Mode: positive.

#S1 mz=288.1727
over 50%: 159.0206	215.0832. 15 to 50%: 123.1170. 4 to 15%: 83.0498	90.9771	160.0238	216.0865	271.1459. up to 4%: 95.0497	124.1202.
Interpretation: Ion formula probably C14H27NO3P+. This ion alone may not settle the call. Observed at 4.3 min.
Fragment ions: 271.1459: C14H24O3P+ (NH3 lost); 215.0832: C10H16O3P+ (C4H11N lost); 159.0206: C6H8O3P+ (C8H19N lost)

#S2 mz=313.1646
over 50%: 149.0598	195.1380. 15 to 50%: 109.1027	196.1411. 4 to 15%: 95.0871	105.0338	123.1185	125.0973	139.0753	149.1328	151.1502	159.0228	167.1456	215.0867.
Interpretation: C16H25O6+; most likely C16H24O6 as [M+H]+. No structure assigned. Observed at 4.4 min.
Candidates for C16H24O6 [M+H]+, with the chance of each: 2-[2-[2-(2-methoxyethoxy)ethoxy]ethoxy]ethyl benzoate, COCCOCCOCCOCCOC(=O)c1ccccc1 (0.30); something else (0.70)
Fragment ions: 195.1380: C12H19O2+ (C4H6O4 lost); 149.1328: C11H17+ (C5H8O6 lost); 149.0598: C9H9O2+ (C7H16O4 lost); 139.0753: C8H11O2+ (C8H14O4 lost); 125.0973: C8H13O+ (C8H12O5 lost); 105.0338: C7H5O+

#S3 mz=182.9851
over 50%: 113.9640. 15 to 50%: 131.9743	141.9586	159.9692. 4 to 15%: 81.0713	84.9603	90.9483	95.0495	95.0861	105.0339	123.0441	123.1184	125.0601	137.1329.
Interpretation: Reads as inorganic or metal-containing ion. Observed at 4.4 min.

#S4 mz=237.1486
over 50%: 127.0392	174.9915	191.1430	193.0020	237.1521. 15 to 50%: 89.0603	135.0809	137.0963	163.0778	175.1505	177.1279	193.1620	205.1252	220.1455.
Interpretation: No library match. Formula: undetermined. Mass differences fit CH2O2 to 191.1430, C2H4O2 to 177.1279. Small ions: 135.0809 C9H11O+, 89.0603 C4H9O2+. Possible markers: 89.0603 (polyethylene glycol unit). Observed at 4.3 min.

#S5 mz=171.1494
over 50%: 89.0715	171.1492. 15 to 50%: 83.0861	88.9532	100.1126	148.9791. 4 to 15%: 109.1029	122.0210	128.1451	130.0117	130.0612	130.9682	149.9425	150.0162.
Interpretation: C9H19N2O+; most likely C9H18N2O as [M+H]+. No structure assigned. Observed at 4.5 min.

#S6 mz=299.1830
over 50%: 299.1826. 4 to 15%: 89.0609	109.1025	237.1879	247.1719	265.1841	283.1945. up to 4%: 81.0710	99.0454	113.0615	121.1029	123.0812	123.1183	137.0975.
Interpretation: The ion is C14H28NaO5+. This ion alone may not settle the call. Observed at 4.3 min.

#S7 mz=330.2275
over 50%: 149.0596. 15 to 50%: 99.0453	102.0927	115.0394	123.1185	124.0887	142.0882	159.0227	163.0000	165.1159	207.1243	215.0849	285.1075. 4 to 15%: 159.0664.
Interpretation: C17H32NO5+; most likely C17H28O5 as [M+NH4]+. No structure assigned. A better scan would help confirm this. Observed at 4.3 min.
Fragment ions: 207.1243: C9H19O5+ (C8H13N lost); 165.1159: C10H15NO+•; 159.0664: C7H11O4+ (C10H21NO lost); 149.0596: C9H9O2+ (C8H23NO3 lost); 115.0394: C5H7O3+; 99.0453: C5H7O2+

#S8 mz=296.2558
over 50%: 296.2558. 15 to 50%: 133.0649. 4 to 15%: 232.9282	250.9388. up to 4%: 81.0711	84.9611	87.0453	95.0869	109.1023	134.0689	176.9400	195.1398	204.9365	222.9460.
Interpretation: Ion formula probably C16H35NNaO2+. This ion alone may not settle the call. Observed at 4.4 min.

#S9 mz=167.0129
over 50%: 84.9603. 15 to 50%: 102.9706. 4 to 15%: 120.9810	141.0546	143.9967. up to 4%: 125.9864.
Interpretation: Reads as inorganic or metal-containing ion. Observed at 4.3 min.

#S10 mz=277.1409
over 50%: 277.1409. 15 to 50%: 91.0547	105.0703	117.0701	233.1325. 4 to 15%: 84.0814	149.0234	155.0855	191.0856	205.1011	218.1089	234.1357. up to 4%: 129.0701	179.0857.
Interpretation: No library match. Formula: undetermined. Small ions: 105.0703 C8H9+, 91.0547 C7H7+, 84.0814 C5H10N+. Possible markers: 91.0547 (benzyl or tropylium). Observed at 4.3 min.

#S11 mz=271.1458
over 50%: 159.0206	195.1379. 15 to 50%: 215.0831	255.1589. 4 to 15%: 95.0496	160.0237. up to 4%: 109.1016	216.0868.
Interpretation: C14H24O3P+; most likely C14H23O3P as [M+H]+. No structure assigned. Observed at 4.3 min.
Candidates for C14H23O3P [M+H]+, with the chance of each: bis(2-methylpropyl) phenyl phosphite, CC(C)COP(OCC(C)C)Oc1ccccc1 (0.05); dibutyl phenyl phosphite, CCCCOP(OCCCC)Oc1ccccc1 (0.05); something else (0.90)
Fragment ions: 215.0831: C10H16O3P+ (C4H8 lost); 159.0206: C6H8O3P+ (C8H16 lost)

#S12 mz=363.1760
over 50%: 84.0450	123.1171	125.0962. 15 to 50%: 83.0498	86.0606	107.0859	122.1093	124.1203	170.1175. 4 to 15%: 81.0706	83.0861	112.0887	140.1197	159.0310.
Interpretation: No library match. Candidate ion formulas, none certain: C15H27N2O8+ 0.26. Small ions: 107.0859 C8H11+, 86.0606 C4H8NO+, 84.0450 C4H6NO+, 83.0861 C6H11+, 83.0498 C5H7O+, 81.0706 C6H9+. Possible markers: 84.0450 (glutamate or glutamine fragment). Observed at 4.4 min.

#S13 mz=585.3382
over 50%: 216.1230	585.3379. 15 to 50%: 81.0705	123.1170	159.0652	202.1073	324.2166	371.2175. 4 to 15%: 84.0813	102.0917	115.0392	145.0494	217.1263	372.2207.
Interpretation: Ion formula probably C29H49N2O10+. Observed at 4.4 min.
Fragment ions: 585.3379: C29H49N2O10+ precursor; 371.2175: C18H31N2O6+; 324.2166: C18H30NO4+; 216.1230: C10H18NO4+; 202.1073: C9H16NO4+; 159.0652: C7H11O4+; 145.0494: C6H9O4+; 115.0392: C5H7O3+; 102.0917: C5H12NO+; 84.0813: C5H10N+; 81.0705: C6H9+

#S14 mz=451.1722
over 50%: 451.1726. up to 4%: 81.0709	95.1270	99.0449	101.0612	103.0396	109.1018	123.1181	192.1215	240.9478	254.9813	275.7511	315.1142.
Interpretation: Ion formula probably C24H28NaO7+. A better scan would help confirm this. Observed at 4.4 min.
Fragment ions: 451.1726: C24H28NaO7+ precursor; 109.1018: C8H13+; 103.0396: C4H7O3+; 99.0449: C5H7O2+; 81.0709: C6H9+

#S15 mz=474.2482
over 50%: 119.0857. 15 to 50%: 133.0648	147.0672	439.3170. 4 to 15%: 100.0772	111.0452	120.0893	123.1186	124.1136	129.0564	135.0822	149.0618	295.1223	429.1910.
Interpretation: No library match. Formula: undetermined. Mass differences fit C2H7N to 429.1910. Small ions: 119.0857 C9H11+. Observed at 4.4 min.

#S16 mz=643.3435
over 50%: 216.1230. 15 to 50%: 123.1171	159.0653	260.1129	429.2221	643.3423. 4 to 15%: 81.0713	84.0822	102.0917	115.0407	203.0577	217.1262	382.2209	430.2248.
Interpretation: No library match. Formula: undetermined. Small ions: 102.0917 C5H12NO+. Observed at 4.5 min.

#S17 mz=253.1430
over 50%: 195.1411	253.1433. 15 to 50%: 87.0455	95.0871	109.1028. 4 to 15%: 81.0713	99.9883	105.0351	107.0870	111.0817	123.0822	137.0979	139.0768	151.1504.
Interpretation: Ion formula probably C14H21O4+. A better scan would help confirm this. Some main peaks are unassigned, so the spectrum may be mixed. Observed at 4.4 min.

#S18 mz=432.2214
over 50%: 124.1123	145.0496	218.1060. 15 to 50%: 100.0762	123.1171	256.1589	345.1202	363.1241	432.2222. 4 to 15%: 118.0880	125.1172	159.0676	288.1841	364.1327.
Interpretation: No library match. Formula: undetermined. Small ions: 124.1123 C8H14N+, 100.0762 C5H10NO+. Observed at 4.3 min.

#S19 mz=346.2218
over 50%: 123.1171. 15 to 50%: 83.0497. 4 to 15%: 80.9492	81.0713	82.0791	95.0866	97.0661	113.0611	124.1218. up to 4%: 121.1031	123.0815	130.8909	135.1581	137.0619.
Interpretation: Ion formula probably C17H32NO6+. Observed at 4.3 min.
Fragment ions: 97.0661: C6H9O+; 95.0866: C7H11+; 83.0497: C5H7O+

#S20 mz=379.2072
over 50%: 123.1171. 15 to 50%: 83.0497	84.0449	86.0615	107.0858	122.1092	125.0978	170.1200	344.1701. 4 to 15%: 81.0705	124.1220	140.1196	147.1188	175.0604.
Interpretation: Ion formula probably C16H31N2O8+. Observed at 4.4 min.
Fragment ions: 344.1701: C16H26NO7+ (H2O + NH3 lost); 175.0604: C7H11O5+; 107.0858: C8H11+; 84.0449: C4H6NO+; 83.0497: C5H7O+; 81.0705: C6H9+

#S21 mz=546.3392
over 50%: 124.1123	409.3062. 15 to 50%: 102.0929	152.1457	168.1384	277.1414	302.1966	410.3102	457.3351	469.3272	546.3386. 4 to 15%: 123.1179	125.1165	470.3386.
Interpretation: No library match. Formula: undetermined. Small ions: 124.1123 C8H14N+. Observed at 4.3 min.

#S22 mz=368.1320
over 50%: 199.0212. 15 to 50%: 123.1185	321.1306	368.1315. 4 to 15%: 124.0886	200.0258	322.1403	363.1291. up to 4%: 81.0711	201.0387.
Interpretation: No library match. Candidate ion formulas, none certain: C21H22NO3S+ 0.64; C15H23NNaO8+ 0.22. The first would be C21H21NO3S as [M+H]+. Observed at 4.4 min.

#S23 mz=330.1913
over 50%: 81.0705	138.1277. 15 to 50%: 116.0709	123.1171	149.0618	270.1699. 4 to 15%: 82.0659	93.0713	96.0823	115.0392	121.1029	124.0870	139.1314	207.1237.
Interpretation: Ion formula probably C16H28NO6+. This ion alone may not settle the call. Observed at 4.3 min.
Fragment ions: 270.1699: C14H24NO4+ (C2H4O2 lost); 207.1237: C9H19O5+ (C7H9NO lost); 138.1277: C9H16N+ (C7H12O6 lost); 116.0709: C5H10NO2+; 115.0392: C5H7O3+; 82.0659: C5H8N+; 81.0705: C6H9+

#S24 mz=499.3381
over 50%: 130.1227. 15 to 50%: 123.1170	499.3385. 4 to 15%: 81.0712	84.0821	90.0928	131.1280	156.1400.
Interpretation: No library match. Candidate ion formulas, none certain: C26H47N2O7+ 0.14. Observed at 4.4 min.

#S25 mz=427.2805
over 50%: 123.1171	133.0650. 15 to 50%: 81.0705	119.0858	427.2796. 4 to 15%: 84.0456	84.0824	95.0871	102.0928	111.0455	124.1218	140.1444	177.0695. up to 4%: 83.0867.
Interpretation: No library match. Candidate ion formulas, none certain: C22H39N2O6+ 0.43. Small ions: 119.0858 C9H11+, 81.0705 C6H9+. Observed at 4.3 min.

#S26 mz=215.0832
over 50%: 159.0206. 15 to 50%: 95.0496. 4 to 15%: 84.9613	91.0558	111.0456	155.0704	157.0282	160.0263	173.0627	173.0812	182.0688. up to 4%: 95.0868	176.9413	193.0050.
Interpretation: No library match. Formula: undetermined. Mass differences fit C4H8 to 159.0206. Small ions: 95.0496 C6H7O+. Observed at 4.2 min.

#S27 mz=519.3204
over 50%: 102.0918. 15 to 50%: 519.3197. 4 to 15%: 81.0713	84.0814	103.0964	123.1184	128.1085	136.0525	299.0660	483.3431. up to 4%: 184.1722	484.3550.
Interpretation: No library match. Formula: undetermined. Small ions: 102.0918 C5H12NO+, 84.0814 C5H10N+. Observed at 4.3 min.

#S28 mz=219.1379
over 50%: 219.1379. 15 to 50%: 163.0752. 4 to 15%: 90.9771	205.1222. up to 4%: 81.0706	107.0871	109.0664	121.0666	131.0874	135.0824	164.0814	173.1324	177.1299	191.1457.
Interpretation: The ion is C14H19O2+. A better scan would help confirm this. Observed at 4.4 min.
Fragment ions: 219.1379: C14H19O2+ precursor; 205.1222: C13H17O2+ (CH2 lost); 173.1324: C13H17+ (CH2O2 lost); 163.0752: C10H11O2+ (C4H8 lost); 81.0706: C6H9+ (C8H10O2 lost)

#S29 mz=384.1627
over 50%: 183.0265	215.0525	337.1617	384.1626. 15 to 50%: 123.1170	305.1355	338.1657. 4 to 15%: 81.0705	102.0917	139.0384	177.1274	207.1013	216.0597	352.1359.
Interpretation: C16H27NNaO8+; most likely C16H27NO8 as [M+Na]+. No structure assigned. Observed at 4.4 min.
Fragment ions: 384.1626: C16H27NNaO8+ precursor; 352.1359: C15H23NNaO7+ (CH4O lost); 305.1355: C15H22NaO5+ (CH5NO3 lost); 215.0525: C7H12NaO6+ (C9H15NO2 lost); 207.1013: C12H15O3+ (C4H12NNaO5 lost); 183.0265: C6H8NaO5+; 177.1274: C12H17O+; 102.0917: C5H12NO+; 81.0705: C6H9+

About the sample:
Listed for the study as a whole: Homo sapiens, environmental samples
Mass spectrometer: Orbitrap (Q-Exactive)
Study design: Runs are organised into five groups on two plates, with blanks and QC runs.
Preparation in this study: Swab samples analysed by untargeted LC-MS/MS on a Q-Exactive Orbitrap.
Material: swab
